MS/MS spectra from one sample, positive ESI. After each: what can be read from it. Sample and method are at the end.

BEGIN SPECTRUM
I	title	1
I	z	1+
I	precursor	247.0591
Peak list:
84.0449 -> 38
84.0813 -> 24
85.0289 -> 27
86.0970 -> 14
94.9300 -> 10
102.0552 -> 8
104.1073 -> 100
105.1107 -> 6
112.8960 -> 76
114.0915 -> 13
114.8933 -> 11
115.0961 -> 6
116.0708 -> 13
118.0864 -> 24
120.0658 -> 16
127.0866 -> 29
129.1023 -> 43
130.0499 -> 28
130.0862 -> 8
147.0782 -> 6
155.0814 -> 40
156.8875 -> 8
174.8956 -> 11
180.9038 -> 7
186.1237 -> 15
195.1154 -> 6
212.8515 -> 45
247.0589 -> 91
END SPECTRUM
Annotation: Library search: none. No formula scored well. Low-mass fragments fit 130.0499 C5H8NO3+, 120.0658 C4H10NO3+, 118.0864 C5H12NO2+, 116.0708 C5H10NO2+, 102.0552 C4H8NO2+, 86.0970 C5H12N+, 85.0289 C4H5O2+, 84.0813 C5H10N+, 84.0449 C4H6NO+. Often a marker: 84.0813 (lysine or pipecolate immonium), 84.0449 (glutamate or glutamine fragment); isomers are possible. Retention time: 21 s.

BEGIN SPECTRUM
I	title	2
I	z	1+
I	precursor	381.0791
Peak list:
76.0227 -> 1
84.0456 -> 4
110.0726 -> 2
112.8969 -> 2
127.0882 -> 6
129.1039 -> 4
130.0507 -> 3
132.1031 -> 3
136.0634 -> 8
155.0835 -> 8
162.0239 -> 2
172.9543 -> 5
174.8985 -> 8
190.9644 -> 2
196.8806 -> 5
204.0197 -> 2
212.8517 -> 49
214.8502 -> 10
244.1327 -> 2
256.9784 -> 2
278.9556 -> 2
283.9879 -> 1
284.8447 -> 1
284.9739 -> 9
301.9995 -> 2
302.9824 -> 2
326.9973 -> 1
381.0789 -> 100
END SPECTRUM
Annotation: Likely inorganic or metal-containing ion. Retention time: 25 s.

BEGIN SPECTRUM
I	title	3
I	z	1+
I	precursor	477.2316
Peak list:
83.0502 -> 8 C5H7O+
111.0453 -> 16 C6H7O2+
129.0556 -> 4
155.0701 -> 100
173.0813 -> 26 C8H13O4+
217.1064 -> 34 C10H17O5+
389.1881 -> 18
433.2076 -> 66 C20H33O10+
434.2175 -> 5
END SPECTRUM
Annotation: Best ion formula, uncertain: C22H37O11+. This scan alone may not settle the call. Retention time: 10 s.
Chance of each structure for C22H36O11 [M+H]+: 0.12 O=C1CCCCC(=O)OCCOCCOC(=O)CCCCC(=O)OCCOCCOCCO1 (in silico); 0.88 not listed

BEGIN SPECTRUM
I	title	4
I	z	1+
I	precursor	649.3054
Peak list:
83.0502 -> 4 C5H7O+
83.0866 -> 2
94.0393 -> 2
99.1298 -> 2
111.0453 -> 13
113.0609 -> 3
129.0557 -> 2
155.0702 -> 100
156.0759 -> 11
173.0805 -> 25 C8H13O4+
174.0860 -> 3
199.0983 -> 3
217.1070 -> 37 C10H17O5+
239.0130 -> 2
261.1348 -> 3
387.8917 -> 2
605.2896 -> 4
649.3040 -> 23 C30H49O15+ (precursor)
END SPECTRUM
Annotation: Best ion formula, uncertain: C30H49O15+. Retention time: 9 s.
Chance of each structure for C30H48O15 [M+H]+: 0.22 O=C1CCCCC(=O)OCCOCCOC(=O)CCCCC(=O)OCCOCCOC(=O)CCCCC(=O)OCCOCCO1 (in silico); 0.78 not listed

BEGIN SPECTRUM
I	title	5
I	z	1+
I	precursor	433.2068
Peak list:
83.0497 -> 6 C5H7O+
83.0860 -> 2
89.0238 -> 1
89.0602 -> 1
101.0601 -> 2
111.0443 -> 15 C6H7O2+
112.0477 -> 1
113.0600 -> 2
127.0754 -> 5 C7H11O2+
129.0546 -> 5 C6H9O3+
137.0598 -> 1
155.0701 -> 100
156.0735 -> 10
173.0807 -> 22 C8H13O4+
174.0840 -> 2
199.0962 -> 2
217.1068 -> 16 C10H17O5+
218.1103 -> 2
261.1328 -> 2
345.1541 -> 2
389.1801 -> 8 C18H29O9+
390.1835 -> 2
433.2064 -> 36 C20H33O10+ (precursor)
END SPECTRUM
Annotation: Tentatively 1,4,7,14,17,20-hexaoxacyclohexacosane-8,13,21,26-tetrone, O=C1CCCCC(=O)OCCOCCOC(=O)CCCCC(=O)OCCOCCO1 (C20H32O10, [M+H]+). Retention time: 13 s.
Chance of each structure for C20H32O10 [M+H]+: 0.67 1,4,7,14,17,20-hexaoxacyclohexacosane-8,13,21,26-tetrone, O=C1CCCCC(=O)OCCOCCOC(=O)CCCCC(=O)OCCOCCO1; 0.33 not listed

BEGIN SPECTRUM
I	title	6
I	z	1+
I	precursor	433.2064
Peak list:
83.0497 -> 7 C5H7O+
83.0860 -> 1
89.0238 -> 1
101.0601 -> 2
111.0443 -> 15 C6H7O2+
113.0599 -> 2
127.0755 -> 5 C7H11O2+
129.0547 -> 3
137.0598 -> 1
155.0702 -> 100
156.0735 -> 10
173.0808 -> 21 C8H13O4+
174.0840 -> 2
199.0963 -> 2
217.1069 -> 17 C10H17O5+
218.1102 -> 2
261.1331 -> 2
345.1541 -> 2
389.1802 -> 9 C18H29O9+
390.1833 -> 2
433.2065 -> 42 C20H33O10+ (precursor)
END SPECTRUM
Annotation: Tentatively 1,4,7,14,17,20-hexaoxacyclohexacosane-8,13,21,26-tetrone, O=C1CCCCC(=O)OCCOCCOC(=O)CCCCC(=O)OCCOCCO1 (C20H32O10, [M+H]+). Retention time: 7 s.
Chance of each structure for C20H32O10 [M+H]+: 0.67 1,4,7,14,17,20-hexaoxacyclohexacosane-8,13,21,26-tetrone, O=C1CCCCC(=O)OCCOCCOC(=O)CCCCC(=O)OCCOCCO1; 0.33 not listed

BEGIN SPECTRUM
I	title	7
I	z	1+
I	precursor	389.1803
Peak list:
83.0498 -> 6 C5H7O+
83.0866 -> 1
101.0604 -> 3
111.0443 -> 15 C6H7O2+
113.0615 -> 4
113.1339 -> 1
127.0770 -> 5
129.0547 -> 6 C6H9O3+
149.0233 -> 100 C8H5O3+
155.0701 -> 94
156.0734 -> 9
167.0336 -> 12 C8H7O4+
173.0808 -> 30 C8H13O4+
174.0851 -> 3
199.0984 -> 2
217.1066 -> 16 C10H17O5+
218.1139 -> 1
261.1371 -> 6
340.8265 -> 4
345.1608 -> 4
389.1802 -> 41 C18H29O9+ (precursor)
END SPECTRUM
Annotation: Tentatively 1,4,7,14,17-pentaoxacyclotricosane-8,13,18,23-tetrone, O=C1CCCCC(=O)OCCOC(=O)CCCCC(=O)OCCOCCO1 (C18H28O9, [M+H]+). Retention time: 12 s.
Chance of each structure for C18H28O9 [M+H]+: 0.65 1,4,7,14,17-pentaoxacyclotricosane-8,13,18,23-tetrone, O=C1CCCCC(=O)OCCOC(=O)CCCCC(=O)OCCOCCO1; 0.35 not listed

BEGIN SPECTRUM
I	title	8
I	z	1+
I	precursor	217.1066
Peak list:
83.0497 -> 14 C5H7O+
83.0866 -> 1
84.0533 -> 1
85.0660 -> 3
87.0453 -> 4
89.0245 -> 3
89.0602 -> 10 C4H9O2+
101.0601 -> 14 C5H9O2+
111.0443 -> 49 C6H7O2+
111.0821 -> 3
112.0488 -> 5
113.0610 -> 3
127.0754 -> 6 C7H11O2+
129.0547 -> 22 C6H9O3+
130.0596 -> 1
147.0663 -> 1
155.0702 -> 100
156.0737 -> 9
172.9540 -> 3
173.0808 -> 70 C8H13O4+
174.0840 -> 7
176.9356 -> 2
193.9473 -> 5
194.9434 -> 55
195.9434 -> 6
199.0958 -> 9
212.9534 -> 6
217.1061 -> 91 C10H17O5+ (precursor)
END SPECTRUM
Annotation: Tentatively Lactone G (AA-DEG), O=C1CCCCC(=O)OCCOCCO1 (C10H16O5, [M+H]+). Retention time: 14 s.
Chance of each structure for C10H16O5 [M+H]+: 0.62 Lactone G (AA-DEG), O=C1CCCCC(=O)OCCOCCO1; 0.38 not listed

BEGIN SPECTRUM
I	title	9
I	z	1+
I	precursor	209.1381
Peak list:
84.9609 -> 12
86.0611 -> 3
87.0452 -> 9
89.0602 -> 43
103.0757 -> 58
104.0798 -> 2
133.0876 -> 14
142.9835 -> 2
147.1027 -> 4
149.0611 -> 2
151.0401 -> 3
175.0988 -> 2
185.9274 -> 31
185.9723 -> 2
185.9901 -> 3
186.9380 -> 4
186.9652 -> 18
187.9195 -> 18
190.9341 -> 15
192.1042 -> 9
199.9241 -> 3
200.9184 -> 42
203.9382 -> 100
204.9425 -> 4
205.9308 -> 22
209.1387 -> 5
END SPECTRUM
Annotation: Composition C9H21O5+; not identified further. Some main peaks are unassigned, so the spectrum may be mixed. Retention time: 16 s.

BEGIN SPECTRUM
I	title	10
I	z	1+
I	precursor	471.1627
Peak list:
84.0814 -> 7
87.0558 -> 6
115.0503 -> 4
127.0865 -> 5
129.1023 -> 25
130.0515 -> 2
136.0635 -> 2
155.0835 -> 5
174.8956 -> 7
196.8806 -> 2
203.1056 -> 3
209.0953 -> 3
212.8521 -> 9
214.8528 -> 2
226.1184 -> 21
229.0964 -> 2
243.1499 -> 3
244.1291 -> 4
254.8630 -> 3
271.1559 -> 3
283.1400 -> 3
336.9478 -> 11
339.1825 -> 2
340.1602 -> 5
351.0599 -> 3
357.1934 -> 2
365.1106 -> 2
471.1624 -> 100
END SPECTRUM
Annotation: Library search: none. No formula scored well. Low-mass fragments fit 115.0503 C4H7N2O2+, 87.0558 C3H7N2O+, 84.0814 C5H10N+. Often a marker: 84.0814 (lysine or pipecolate immonium); isomers are possible. Retention time: 23 s.

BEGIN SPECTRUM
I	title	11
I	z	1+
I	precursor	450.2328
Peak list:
83.0502 -> 5 C5H7O+
83.0866 -> 1
85.0655 -> 1
101.0611 -> 1
101.8663 -> 1
111.0443 -> 17 C6H7O2+
127.0763 -> 2
129.0557 -> 2
146.9270 -> 1
155.0702 -> 100
156.0739 -> 10
173.0807 -> 23 C8H13O4+
174.0859 -> 2
193.0054 -> 1
217.1071 -> 17 C10H17O5+
261.1371 -> 2
345.1598 -> 2
389.1777 -> 8
390.1893 -> 1
433.2065 -> 95 C20H33O10+
434.2097 -> 22
435.2154 -> 1
END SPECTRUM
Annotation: [M+NH4]+ of C20H32O10, probably 1,4,7,14,17,20-hexaoxacyclohexacosane-8,13,21,26-tetrone, O=C1CCCCC(=O)OCCOCCOC(=O)CCCCC(=O)OCCOCCO1. Retention time: 10 s.
Chance of each structure for C20H32O10 [M+NH4]+: 0.74 1,4,7,14,17,20-hexaoxacyclohexacosane-8,13,21,26-tetrone, O=C1CCCCC(=O)OCCOCCOC(=O)CCCCC(=O)OCCOCCO1; 0.26 not listed

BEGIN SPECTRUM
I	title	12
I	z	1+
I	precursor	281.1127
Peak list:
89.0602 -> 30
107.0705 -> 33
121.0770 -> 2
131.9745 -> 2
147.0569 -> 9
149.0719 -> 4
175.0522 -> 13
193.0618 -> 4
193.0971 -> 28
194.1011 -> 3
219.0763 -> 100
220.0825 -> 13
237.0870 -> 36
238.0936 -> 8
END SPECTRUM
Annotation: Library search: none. Candidate ion formulas, none certain: C13H17N2O5+ (score 0.75, explains 70%). Top candidate: [M+H]+ of C13H16N2O5. Assuming C13H17N2O5+: peaks explained: 237.0870 C11H13N2O4+, 219.0763 C11H11N2O3+, 193.0971 C10H13N2O2+, 107.0705 C4H11O3+, 89.0602 C4H9O2+. Retention time: 9 s.

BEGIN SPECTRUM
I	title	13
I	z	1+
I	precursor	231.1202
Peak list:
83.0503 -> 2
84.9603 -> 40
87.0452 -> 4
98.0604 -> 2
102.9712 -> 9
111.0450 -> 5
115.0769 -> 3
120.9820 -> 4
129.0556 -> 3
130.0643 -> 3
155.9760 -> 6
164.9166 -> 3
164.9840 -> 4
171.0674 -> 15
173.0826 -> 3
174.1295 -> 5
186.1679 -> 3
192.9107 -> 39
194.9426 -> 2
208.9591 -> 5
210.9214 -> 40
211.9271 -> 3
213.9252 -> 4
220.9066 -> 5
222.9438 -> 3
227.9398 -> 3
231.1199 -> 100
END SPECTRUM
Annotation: Best ion formula, uncertain: C9H20NaO5+. This scan alone may not settle the call. Some main peaks are unassigned, so the spectrum may be mixed. Retention time: 11 s.

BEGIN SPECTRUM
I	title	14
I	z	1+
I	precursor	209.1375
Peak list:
89.0601 -> 74 C4H9O2+
93.0714 -> 5
103.0757 -> 100 C5H11O2+
104.0799 -> 8
105.0710 -> 5 C8H9+
122.0621 -> 4
133.0874 -> 26
149.0734 -> 5
153.0926 -> 5
178.0520 -> 5
200.8975 -> 5
204.1144 -> 5
209.1395 -> 6 C9H21O5+ (precursor)
END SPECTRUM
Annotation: C9H21O5+; most likely C9H20O5 as [M+H]+. No structure assigned. This scan alone may not settle the call. Retention time: 5 s.
Chance of each structure for C9H20O5 [M+H]+: 0.45 COCCOCCOCCOCCO; 0.55 not listed

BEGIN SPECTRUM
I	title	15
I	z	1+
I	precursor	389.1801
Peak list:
83.0497 -> 7 C5H7O+
83.0859 -> 2
99.0443 -> 1
101.0600 -> 3
111.0443 -> 16 C6H7O2+
113.0597 -> 3
127.0753 -> 6 C7H11O2+
129.0547 -> 6 C6H9O3+
137.0595 -> 1
149.0233 -> 98 C8H5O3+
155.0702 -> 100
156.0735 -> 10
167.0338 -> 10 C8H7O4+
173.0808 -> 32 C8H13O4+
174.0841 -> 3
199.0953 -> 3
217.1068 -> 20 C10H17O5+
218.1107 -> 2
261.1337 -> 4 C12H21O6+
345.1546 -> 6 C16H25O8+
346.1568 -> 1
389.1803 -> 44 C18H29O9+ (precursor)
END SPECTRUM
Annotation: Tentatively 1,4,7,14,17-pentaoxacyclotricosane-8,13,18,23-tetrone, O=C1CCCCC(=O)OCCOC(=O)CCCCC(=O)OCCOCCO1 (C18H28O9, [M+H]+). Retention time: 7 s.
Chance of each structure for C18H28O9 [M+H]+: 0.65 1,4,7,14,17-pentaoxacyclotricosane-8,13,18,23-tetrone, O=C1CCCCC(=O)OCCOC(=O)CCCCC(=O)OCCOCCO1; 0.35 not listed

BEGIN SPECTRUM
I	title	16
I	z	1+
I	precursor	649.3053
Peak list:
83.0501 -> 6 C5H7O+
111.0453 -> 11 C6H7O2+
155.0702 -> 100
156.0752 -> 9
173.0828 -> 26
206.1435 -> 5
206.1643 -> 5
217.1067 -> 38 C10H17O5+
270.3064 -> 6
END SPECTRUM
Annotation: Best ion formula, uncertain: C30H49O15+. Retention time: 15 s.
Chance of each structure for C30H48O15 [M+H]+: 0.22 O=C1CCCCC(=O)OCCOCCOC(=O)CCCCC(=O)OCCOCCOC(=O)CCCCC(=O)OCCOCCO1 (in silico); 0.78 not listed

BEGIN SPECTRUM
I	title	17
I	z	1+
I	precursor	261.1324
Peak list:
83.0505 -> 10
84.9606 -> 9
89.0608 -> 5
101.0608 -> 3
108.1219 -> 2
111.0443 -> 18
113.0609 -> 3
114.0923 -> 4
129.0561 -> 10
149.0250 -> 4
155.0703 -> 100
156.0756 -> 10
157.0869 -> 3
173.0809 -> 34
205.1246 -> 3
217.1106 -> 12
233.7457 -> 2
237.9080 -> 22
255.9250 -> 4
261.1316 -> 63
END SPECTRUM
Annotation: Probably not a sample metabolite as such: magnesium adduct ion, MgC12H19N3O2+. Retention time: 15 s.

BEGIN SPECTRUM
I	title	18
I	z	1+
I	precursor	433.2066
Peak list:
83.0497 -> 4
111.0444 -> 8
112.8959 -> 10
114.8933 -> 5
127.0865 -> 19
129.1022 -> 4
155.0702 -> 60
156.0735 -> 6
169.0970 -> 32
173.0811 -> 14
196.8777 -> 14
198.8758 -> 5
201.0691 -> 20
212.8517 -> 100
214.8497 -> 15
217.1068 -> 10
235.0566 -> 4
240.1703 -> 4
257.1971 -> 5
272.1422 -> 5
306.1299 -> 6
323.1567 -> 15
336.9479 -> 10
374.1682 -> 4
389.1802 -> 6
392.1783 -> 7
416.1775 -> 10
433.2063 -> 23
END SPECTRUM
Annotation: Best ion formula, uncertain: C20H33O10+. This scan alone may not settle the call. Some main peaks are unassigned, so the spectrum may be mixed. Retention time: 19 s.

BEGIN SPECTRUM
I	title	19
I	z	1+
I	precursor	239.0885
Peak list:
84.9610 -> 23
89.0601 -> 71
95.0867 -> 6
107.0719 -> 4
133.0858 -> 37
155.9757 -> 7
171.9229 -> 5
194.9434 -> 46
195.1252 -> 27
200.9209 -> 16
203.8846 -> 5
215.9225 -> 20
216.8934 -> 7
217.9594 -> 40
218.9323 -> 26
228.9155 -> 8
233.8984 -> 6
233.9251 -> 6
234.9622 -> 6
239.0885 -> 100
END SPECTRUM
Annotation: Composition C10H16NaO5+; not identified further. Another ion of the same compound would help confirm this. Retention time: 11 s.

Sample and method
Sample origin: Homo sapiens
Mass spectrometer: Q Exactive
Study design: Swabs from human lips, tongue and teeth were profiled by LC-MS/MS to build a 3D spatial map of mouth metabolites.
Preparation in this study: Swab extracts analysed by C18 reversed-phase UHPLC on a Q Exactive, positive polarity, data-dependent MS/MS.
Material: mouth swab
Method: C18 RP-UHPLC, Q Exactive, positive mode
Study: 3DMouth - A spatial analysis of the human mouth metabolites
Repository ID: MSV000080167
